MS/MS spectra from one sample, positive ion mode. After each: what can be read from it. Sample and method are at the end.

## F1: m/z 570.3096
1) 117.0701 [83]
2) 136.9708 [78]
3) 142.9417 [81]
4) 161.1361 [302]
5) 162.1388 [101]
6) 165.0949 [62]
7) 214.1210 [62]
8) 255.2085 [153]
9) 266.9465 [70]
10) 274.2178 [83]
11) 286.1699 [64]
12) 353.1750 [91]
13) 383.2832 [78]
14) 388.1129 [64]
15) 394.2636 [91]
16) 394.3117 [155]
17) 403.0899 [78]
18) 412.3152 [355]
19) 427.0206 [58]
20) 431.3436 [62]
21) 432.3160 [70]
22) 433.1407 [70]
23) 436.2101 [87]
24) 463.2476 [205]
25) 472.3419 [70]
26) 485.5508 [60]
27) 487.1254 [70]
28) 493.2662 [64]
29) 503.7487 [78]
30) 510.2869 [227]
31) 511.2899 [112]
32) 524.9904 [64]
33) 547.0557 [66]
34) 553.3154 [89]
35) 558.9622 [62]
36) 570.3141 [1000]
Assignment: Tentative composition C29H48NO8S+. RT 3.6 min.
Peaks: 117.0701 C9H9+ | 136.9708 C2HO7+ | 161.1361 C9H21S+ | 165.0949 C7H17O2S+ | 394.2636 C19H40NO5S+ loss of C10H8O3 | 472.3419 C29H46NO4+ loss of H2O4S | 510.2869 C27H44NO6S+ loss of C2H4O2 | 570.3141 C29H48NO8S+ (precursor)

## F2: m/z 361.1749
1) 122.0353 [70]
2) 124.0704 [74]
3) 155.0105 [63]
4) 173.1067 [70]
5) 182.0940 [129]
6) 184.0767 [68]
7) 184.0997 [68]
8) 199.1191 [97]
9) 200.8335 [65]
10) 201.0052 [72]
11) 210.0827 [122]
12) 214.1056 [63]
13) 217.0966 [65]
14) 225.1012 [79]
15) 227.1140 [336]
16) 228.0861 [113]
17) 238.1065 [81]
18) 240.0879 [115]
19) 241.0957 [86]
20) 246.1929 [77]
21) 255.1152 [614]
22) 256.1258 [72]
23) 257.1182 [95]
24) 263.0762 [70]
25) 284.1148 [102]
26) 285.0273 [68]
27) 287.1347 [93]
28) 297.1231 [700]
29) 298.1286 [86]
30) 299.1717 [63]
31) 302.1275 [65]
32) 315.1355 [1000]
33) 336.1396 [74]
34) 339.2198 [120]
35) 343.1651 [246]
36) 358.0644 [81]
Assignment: Tentative composition C19H25N2O5+. RT 3.7 min.
Ranked candidates for C19H24N2O5 [M+H]+: CCOC(=O)C(=NO)C1=NC2(CCCC2)Cc2cc(OC)c(OC)cc21, p=38% | none of these, p=62%
Peaks: 173.1067 C11H13N2+ loss of C8H12O5 | 184.0767 C12H10NO+ loss of C7H15NO4 | 217.0966 C12H13N2O2+ loss of C7H12O3 | 225.1012 C14H13N2O+ loss of C5H12O4 | 228.0861 C10H14NO5+ loss of C9H11N | 238.1065 C12H16NO4+ loss of C7H9NO | 240.0879 C11H14NO5+ loss of C8H11N | 241.0957 C14H13N2O2+ loss of C5H12O3 | 297.1231 C17H17N2O3+ loss of C2H8O2 | 315.1355 C17H19N2O4+ loss of C2H6O | 343.1651 C19H23N2O4+ loss of H2O

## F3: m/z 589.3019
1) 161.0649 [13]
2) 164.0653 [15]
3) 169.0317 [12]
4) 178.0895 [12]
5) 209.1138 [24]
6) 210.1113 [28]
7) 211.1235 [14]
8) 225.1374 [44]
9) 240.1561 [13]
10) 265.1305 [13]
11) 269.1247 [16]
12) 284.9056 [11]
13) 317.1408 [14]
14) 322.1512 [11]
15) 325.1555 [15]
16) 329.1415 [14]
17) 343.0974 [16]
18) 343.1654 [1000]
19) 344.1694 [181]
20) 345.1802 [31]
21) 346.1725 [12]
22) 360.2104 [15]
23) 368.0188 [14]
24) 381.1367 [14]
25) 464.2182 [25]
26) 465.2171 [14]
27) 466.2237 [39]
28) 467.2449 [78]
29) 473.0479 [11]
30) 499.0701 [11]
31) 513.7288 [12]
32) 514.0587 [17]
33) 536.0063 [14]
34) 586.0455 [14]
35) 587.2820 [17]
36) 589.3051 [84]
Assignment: Tentative composition C33H41N4O6+. Class: Tetrapyrroles and derivatives. RT 3.7 min.
Ranked candidates for C33H40N4O6 [M+H]+: C=CC1=C(C)C(CC2=NC(=Cc3[nH]c(CC4NC(=O)C(C)=C4CC)c(C)c3CCC(=O)O)C(CCC(=O)O)=C2C)NC1=O, p=50% | none of these, p=50%
Peaks: 225.1374 C15H17N2+ | 343.1654 C19H23N2O4+ | 589.3051 C33H41N4O6+ (precursor)

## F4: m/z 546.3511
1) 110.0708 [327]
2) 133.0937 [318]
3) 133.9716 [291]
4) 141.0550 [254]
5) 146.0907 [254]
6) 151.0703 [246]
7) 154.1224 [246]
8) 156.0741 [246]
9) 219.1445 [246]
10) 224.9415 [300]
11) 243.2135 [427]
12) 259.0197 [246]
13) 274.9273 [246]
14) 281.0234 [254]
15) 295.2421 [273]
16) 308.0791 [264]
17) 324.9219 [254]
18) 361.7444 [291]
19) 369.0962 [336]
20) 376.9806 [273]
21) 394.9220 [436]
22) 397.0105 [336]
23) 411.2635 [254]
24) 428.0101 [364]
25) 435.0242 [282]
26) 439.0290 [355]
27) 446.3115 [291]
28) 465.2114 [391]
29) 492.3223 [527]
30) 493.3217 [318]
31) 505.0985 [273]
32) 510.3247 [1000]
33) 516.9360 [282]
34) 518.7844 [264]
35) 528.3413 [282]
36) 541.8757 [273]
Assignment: Mass differences fit H2O to 528.3413, 3 H2O to 492.3223. No formula scored well. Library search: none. RT 3.7 min.

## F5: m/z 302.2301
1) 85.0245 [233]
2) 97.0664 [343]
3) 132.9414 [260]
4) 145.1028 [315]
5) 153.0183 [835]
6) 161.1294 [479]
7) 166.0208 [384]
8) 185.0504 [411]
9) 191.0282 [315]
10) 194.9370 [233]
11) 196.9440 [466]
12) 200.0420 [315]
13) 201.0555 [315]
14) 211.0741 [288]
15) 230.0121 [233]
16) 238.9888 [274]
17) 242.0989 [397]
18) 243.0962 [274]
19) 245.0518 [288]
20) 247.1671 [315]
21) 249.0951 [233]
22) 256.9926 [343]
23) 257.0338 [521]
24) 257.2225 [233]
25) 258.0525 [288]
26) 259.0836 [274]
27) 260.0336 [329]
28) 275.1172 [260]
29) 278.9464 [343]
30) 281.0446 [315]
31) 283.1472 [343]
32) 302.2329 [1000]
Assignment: Tentative composition C16H32NO4+. This scan alone may not settle the call. Much of the strong signal is not assigned to this ion. RT 3.8 min.

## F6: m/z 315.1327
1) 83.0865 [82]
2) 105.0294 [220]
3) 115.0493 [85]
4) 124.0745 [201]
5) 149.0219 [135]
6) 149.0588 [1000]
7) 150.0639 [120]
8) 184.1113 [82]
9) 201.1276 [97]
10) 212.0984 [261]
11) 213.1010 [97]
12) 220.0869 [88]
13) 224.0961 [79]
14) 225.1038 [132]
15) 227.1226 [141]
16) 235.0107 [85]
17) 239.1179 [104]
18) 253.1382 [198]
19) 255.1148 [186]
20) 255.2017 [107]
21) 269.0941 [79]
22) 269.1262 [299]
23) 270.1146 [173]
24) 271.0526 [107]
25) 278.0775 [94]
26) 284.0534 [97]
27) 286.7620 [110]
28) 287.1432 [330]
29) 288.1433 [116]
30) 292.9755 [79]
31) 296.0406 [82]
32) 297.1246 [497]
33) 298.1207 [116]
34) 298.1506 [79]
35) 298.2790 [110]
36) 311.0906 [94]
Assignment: C17H19N2O4+; most likely C17H18N2O4 as [M+H]+. No structure assigned. This scan alone may not settle the call. RT 3.8 min.
Ranked candidates for C17H18N2O4 [M+H]+: C=CC1=C(C)C(=O)NC1=Cc1[nH]c(C=O)c(CCC(=O)O)c1C, p=21% | C=CC1=C(C)C(=Cc2[nH]c(C=O)c(CCC(=O)O)c2C)NC1=O, p=17% | CC(=O)C1=C(C)NC(C)=C(C(C)=O)C1c1cccc([N+](=O)[O-])c1, p=3% | none of these, p=59%
Peaks: 83.0865 C6H11+ | 105.0294 C2H5N2O3+ | 115.0493 C4H7N2O2+ | 124.0745 C7H10NO+ loss of C10H9NO3 | 149.0588 C9H9O2+ loss of C8H10N2O2 | 184.1113 C13H14N+ loss of C4H5NO4 | 201.1276 C14H17O+ loss of C3H2N2O3 | 225.1038 C14H13N2O+ loss of C3H6O3 | 239.1179 C15H15N2O+ loss of C2H4O3 | 255.1148 C15H15N2O2+ loss of C2H4O2 | 269.0941 C15H13N2O3+ loss of C2H6O | 270.1146 C16H16NO3+ loss of CH3NO | 297.1246 C17H17N2O3+ loss of H2O

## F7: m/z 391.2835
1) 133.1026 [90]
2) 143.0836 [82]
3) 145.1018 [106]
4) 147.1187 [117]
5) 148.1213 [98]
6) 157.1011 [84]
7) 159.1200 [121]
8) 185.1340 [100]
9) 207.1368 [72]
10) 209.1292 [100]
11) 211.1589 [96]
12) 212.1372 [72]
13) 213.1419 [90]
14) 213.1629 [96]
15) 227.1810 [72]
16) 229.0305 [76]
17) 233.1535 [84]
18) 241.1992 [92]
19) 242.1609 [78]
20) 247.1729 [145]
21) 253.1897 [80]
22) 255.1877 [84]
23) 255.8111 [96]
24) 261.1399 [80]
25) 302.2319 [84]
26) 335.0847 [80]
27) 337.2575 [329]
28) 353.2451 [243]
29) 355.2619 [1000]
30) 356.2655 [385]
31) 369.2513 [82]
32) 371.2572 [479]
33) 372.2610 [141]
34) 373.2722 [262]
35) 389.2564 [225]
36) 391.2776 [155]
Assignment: The ion is C24H39O4+. RT 3.9 min.

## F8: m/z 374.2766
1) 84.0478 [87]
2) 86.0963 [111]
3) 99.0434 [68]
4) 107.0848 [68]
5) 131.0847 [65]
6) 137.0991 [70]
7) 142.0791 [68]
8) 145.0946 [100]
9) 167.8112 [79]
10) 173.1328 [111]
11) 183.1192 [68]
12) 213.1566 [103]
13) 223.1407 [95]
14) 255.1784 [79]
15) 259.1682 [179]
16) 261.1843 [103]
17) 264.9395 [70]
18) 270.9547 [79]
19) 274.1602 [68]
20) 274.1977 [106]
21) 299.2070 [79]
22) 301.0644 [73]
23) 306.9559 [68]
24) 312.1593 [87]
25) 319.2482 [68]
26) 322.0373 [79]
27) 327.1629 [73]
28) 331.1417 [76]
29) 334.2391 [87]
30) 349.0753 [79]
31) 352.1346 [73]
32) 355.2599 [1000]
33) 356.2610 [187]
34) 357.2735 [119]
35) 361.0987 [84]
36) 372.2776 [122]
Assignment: Low-mass fragments fit 173.1328 C13H17+, 86.0963 C5H12N+. No formula scored well. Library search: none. RT 4.0 min.

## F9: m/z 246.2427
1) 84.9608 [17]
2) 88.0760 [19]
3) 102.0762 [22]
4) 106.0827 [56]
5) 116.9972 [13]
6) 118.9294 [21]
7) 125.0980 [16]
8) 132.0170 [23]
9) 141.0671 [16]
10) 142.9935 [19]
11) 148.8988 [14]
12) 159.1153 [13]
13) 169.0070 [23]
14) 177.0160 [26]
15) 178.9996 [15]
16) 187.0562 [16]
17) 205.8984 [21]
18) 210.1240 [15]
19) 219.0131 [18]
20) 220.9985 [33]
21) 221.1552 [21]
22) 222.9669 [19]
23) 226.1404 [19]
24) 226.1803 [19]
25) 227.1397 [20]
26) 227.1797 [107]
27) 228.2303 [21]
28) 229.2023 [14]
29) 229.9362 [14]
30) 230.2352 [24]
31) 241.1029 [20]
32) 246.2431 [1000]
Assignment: Tentative composition C14H32NO2+. RT 4.0 min.

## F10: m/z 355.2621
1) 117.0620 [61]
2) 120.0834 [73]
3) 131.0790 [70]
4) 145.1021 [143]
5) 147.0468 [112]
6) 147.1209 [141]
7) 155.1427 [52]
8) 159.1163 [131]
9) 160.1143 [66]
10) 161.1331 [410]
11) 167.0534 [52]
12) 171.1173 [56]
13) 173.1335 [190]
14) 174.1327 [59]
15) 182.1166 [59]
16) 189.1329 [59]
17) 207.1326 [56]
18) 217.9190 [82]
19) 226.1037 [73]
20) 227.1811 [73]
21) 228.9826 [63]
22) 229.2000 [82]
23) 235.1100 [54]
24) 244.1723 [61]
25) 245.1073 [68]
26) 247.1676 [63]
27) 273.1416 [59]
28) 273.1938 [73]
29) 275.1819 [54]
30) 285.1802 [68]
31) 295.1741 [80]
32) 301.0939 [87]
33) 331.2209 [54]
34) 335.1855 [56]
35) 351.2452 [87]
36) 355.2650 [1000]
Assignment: Tentative composition C24H35O2+. RT 4.0 min.

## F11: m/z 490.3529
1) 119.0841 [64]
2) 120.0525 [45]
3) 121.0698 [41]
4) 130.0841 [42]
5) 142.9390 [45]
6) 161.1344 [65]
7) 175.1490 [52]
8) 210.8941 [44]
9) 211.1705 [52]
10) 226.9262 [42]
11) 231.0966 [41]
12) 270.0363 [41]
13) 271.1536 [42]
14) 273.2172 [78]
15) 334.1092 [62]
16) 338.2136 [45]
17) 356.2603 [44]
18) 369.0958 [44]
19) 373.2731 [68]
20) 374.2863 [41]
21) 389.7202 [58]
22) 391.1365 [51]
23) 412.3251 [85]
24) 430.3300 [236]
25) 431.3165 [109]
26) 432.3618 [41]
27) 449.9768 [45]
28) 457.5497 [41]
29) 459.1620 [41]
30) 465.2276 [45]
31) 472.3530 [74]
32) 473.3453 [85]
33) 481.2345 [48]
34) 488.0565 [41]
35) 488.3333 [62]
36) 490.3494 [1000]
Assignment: Tentative composition C29H48NO5+. RT 4.0 min.

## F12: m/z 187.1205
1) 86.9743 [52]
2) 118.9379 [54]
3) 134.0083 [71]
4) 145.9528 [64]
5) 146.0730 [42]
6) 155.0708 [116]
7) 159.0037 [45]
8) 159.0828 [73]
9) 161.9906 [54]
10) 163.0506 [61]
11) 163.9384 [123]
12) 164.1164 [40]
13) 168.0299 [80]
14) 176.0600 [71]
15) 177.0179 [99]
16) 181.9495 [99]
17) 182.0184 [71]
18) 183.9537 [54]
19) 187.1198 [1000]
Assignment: The ion is C10H16N2Na+. Another ion of the same compound would help confirm this. RT 4.1 min.

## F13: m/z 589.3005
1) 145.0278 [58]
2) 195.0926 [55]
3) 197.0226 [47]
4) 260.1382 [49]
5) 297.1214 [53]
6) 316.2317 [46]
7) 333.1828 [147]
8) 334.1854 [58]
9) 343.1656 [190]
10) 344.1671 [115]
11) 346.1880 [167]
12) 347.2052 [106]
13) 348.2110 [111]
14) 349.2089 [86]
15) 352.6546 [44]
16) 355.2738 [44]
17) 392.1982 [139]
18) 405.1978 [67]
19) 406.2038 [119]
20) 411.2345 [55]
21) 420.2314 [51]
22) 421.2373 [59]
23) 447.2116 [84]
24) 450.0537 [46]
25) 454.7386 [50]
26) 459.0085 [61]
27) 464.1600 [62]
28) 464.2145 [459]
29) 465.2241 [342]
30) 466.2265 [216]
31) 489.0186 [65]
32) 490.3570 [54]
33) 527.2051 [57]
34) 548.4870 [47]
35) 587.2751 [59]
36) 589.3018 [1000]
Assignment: Tentative composition C33H41N4O6+. Class: Tetrapyrroles and derivatives. RT 4.1 min.
Ranked candidates for C33H40N4O6 [M+H]+: C=CC1=C(C)C(CC2=NC(=Cc3[nH]c(CC4NC(=O)C(C)=C4CC)c(C)c3CCC(=O)O)C(CCC(=O)O)=C2C)NC1=O, p=38% | none of these, p=62%
Peaks: 145.0278 C9H5O2+ | 195.0926 C13H11N2+ | 260.1382 C14H18N3O2+ | 343.1656 C19H23N2O4+ | 344.1671 C23H22NO2+ | 348.2110 C15H30N3O6+ | 349.2089 C14H29N4O6+ | 355.2738 C23H35N2O+ | 411.2345 C29H31O2+ loss of C4H10N4O4 | 464.2145 C26H30N3O5+ loss of C7H11NO | 465.2241 C28H33O6+ loss of C5H8N4 | 589.3018 C33H41N4O6+ (precursor)

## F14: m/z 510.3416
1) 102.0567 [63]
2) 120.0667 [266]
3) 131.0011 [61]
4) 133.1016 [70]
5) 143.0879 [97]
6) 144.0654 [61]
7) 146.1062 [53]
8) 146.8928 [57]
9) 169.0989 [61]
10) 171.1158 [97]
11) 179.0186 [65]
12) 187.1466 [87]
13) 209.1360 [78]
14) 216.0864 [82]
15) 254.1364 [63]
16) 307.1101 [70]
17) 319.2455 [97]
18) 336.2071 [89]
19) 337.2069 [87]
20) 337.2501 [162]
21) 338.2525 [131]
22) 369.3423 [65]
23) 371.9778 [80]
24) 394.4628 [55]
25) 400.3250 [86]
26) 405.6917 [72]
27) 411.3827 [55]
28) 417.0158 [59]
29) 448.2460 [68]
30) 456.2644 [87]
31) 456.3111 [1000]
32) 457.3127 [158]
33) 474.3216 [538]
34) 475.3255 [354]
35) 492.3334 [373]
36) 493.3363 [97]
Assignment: Tentatively Thr-CA, CC(O)C(NC(=O)CCC(C)C1CCC2C3C(O)CC4CC(O)CCC4(C)C3CC(O)C12C)C(=O)O or a related isomer (C28H47NO7, [M+H]+). Class: Steroids and steroid derivatives. RT 4.1 min.
Peaks: 120.0667 C4H10NO3+ | 133.1016 C10H13+ | 144.0654 C6H10NO3+ | 171.1158 C13H15+ | 179.0186 C5H7O7+ | 216.0864 C9H14NO5+ | 319.2455 C17H35O5+ loss of C11H13NO2 | 338.2525 C16H36NO6+ loss of C12H12O | 456.3111 C28H42NO4+ loss of 3 H2O | 474.3216 C28H44NO5+ loss of 2 H2O | 492.3334 C28H46NO6+ loss of H2O

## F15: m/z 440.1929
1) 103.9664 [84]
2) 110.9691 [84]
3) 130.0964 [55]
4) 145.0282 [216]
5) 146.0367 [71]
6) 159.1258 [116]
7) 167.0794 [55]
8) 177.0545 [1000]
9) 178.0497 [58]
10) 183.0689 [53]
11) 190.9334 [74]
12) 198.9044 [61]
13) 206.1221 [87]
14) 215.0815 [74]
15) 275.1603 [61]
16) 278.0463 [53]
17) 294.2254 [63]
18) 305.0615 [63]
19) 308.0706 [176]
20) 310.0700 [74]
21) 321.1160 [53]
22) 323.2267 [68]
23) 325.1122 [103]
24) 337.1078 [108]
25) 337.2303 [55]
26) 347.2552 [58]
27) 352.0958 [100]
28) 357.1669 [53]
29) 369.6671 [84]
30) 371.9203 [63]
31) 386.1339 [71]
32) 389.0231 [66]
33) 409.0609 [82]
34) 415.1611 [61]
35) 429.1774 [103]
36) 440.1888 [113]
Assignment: Tentative composition C21H30NO9+. This scan alone may not settle the call. RT 4.1 min.
Peaks: 145.0282 C9H5O2+ | 177.0545 C10H9O3+ | 178.0497 C9H8NO3+ | 321.1160 C13H21O9+ loss of C8H9N | 337.1078 C20H17O5+ loss of CH13NO4 | 440.1888 C21H30NO9+ (precursor)

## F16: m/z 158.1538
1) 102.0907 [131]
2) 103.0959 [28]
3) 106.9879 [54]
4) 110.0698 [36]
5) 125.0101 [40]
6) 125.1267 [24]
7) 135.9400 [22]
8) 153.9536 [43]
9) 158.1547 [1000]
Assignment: C9H20NO+; most likely C9H19NO as [M+H]+. No structure assigned. RT 4.2 min.

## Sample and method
Organism: Homo sapiens
Mass spectrometer: impact
This injection: method: C18 reverse phase, ESI positive, Maxis Impact HD; material: feces; time: day 2; clinical group: healthy; extract: ethanol-water (9:1)
Title: Malawi Legume Study
